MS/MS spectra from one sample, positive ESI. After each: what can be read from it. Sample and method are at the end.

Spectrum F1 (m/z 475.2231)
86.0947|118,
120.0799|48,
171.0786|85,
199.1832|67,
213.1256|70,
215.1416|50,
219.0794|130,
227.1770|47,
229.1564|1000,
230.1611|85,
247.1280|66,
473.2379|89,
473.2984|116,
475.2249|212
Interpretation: Ion C20H35N4O7S+, likely [M+H]+ of C20H34N4O7S; structure open. Eluted at 2.8 min.
Structure candidates for C20H34N4O7S [M+H]+, most likely first: CCC(C)C(NC(=O)C1CCCN1C(=O)C(CCSC)NC(=O)C(N)CC(=O)O)C(=O)O (in silico) 0.09; CSCCC(NC(=O)C(N)CC(=O)O)C(=O)N1CCCC1C(=O)NC(CC(C)C)C(=O)O (in silico) 0.04; none of these 0.87
Assigned peaks: 213.1256 = C10H17N2O3+; 227.1770 = C12H23N2O2+; 229.1564 = C11H21N2O3+; 475.2249 = C20H35N4O7S+ precursor

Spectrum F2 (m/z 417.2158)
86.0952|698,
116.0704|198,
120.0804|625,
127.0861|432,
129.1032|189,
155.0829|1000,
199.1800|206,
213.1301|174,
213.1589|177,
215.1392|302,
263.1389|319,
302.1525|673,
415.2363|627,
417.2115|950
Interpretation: Ion C21H29N4O5+, likely [M+H]+ of C21H28N4O5; structure open. A better scan would help confirm this. Eluted at 2.8 min.
Structure candidates for C21H28N4O5 [M+H]+, most likely first: NCC(=O)N1CCCC1C(=O)NC(Cc1ccccc1)C(=O)N1CCCC1C(=O)O (in silico) 0.11; none of these 0.89
Assigned peaks: 116.0704 = C5H10NO2+; 120.0804 = C8H10N+; 127.0861 = C6H11N2O+; 129.1032 = C6H13N2O+; 155.0829 = C7H11N2O2+; 199.1800 = C11H23N2O+; 213.1589 = C11H21N2O2+; 215.1392 = C10H19N2O3+; 263.1389 = C14H19N2O3+; 417.2115 = C21H29N4O5+ precursor

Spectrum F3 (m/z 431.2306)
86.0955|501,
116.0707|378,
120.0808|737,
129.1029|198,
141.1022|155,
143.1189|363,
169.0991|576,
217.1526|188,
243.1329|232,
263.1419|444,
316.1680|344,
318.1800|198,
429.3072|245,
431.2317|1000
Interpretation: Best ion formula, uncertain: C22H31N4O5+. A better scan would help confirm this. Eluted at 2.8 min.
Assigned peaks: 86.0955 = C5H12N+; 116.0707 = C5H10NO2+; 120.0808 = C8H10N+; 129.1029 = C6H13N2O+; 141.1022 = C7H13N2O+; 143.1189 = C7H15N2O+; 243.1329 = C11H19N2O4+; 318.1800 = C17H24N3O3+; 431.2317 = C22H31N4O5+ precursor

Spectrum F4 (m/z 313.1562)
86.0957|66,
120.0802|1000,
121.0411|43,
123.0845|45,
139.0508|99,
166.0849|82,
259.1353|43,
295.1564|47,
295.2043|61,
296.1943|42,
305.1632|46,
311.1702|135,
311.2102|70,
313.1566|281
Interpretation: [M+H]+ of C18H20N2O3; a weak lead is Phe-Phe, NC(Cc1ccccc1)C(=O)NC(Cc1ccccc1)C(=O)O or something close to it. Eluted at 2.8 min.
Structure candidates for C18H20N2O3 [M+H]+, most likely first: Phe-Phe, NC(Cc1ccccc1)C(=O)NC(Cc1ccccc1)C(=O)O 0.58; Cc1ccc(NC(=O)NC(Cc2ccccc2)C(=O)O)cc1C 0.03; none of these 0.39
Assigned peaks: 86.0957 = C5H12N+; 120.0802 = C8H10N+; 121.0411 = C6H5N2O+; 139.0508 = C6H7N2O2+; 259.1353 = C16H19O3+ (loss of C2H2N2); 313.1566 = C18H21N2O3+ precursor

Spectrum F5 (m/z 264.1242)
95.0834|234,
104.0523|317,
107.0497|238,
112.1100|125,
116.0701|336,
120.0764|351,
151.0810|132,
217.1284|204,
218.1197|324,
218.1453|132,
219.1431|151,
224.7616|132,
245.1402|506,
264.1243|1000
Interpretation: Ion C14H18NO4+, likely [M+H]+ of C14H17NO4; structure open. Much of the strong signal is not assigned to this ion. Eluted at 2.7 min.

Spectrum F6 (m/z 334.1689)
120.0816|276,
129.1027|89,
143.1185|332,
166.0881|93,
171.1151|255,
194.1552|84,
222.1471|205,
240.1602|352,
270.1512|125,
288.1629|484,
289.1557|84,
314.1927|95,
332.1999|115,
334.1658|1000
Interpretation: Neutral losses: CH2O2 to 288.1629. Low-mass fragments fit 120.0816 C8H10N+. Eluted at 2.8 min.

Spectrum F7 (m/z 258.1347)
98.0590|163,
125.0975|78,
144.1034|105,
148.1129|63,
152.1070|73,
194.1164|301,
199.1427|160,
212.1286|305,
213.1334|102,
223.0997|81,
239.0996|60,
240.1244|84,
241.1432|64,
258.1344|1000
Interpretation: Best ion formula, uncertain: C12H20NO5+. Eluted at 2.8 min.

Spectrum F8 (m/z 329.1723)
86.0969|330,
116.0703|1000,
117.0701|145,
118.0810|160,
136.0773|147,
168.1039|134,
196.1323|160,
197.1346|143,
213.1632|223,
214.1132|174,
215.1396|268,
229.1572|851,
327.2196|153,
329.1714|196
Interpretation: Best ion formula, uncertain: C15H25N2O6+. A better scan would help confirm this. Eluted at 2.8 min.
Assigned peaks: 86.0969 = C5H12N+; 116.0703 = C5H10NO2+; 117.0701 = C9H9+; 136.0773 = C8H10NO+; 215.1396 = C10H19N2O3+; 229.1572 = C11H21N2O3+; 329.1714 = C15H25N2O6+ precursor

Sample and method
Organism or sample type: Mus musculus
MS platform: maXis
Sample metadata: material: feces; genotype: Cd8a knockout; strain: C57Bl/6; extract: ethanol-water (9:1); time: 11 months; treatment: high-fat diet; health: NASH, HCC, CD8KO; antibiotics: none; method: reverse phase C18, ESI positive, maXis Impact HD
Dataset: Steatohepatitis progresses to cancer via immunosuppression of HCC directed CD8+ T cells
